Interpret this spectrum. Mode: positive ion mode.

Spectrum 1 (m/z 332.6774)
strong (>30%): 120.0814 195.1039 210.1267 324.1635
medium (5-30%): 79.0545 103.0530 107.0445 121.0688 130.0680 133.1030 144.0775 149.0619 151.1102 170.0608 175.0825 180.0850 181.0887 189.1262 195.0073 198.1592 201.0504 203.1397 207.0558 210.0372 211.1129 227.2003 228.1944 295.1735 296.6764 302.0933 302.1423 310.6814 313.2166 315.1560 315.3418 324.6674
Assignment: Fragments with one fitting formula: 79.0545 C6H7+. No confident formula. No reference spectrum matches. Eluted at 170 s.

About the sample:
Organism: Homo sapiens
Instrument: maXis
Preparation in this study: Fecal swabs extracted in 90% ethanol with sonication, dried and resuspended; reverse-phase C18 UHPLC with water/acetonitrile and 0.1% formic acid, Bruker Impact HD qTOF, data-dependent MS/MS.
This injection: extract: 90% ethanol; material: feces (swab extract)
Study: AMG 500 09202016
Tags: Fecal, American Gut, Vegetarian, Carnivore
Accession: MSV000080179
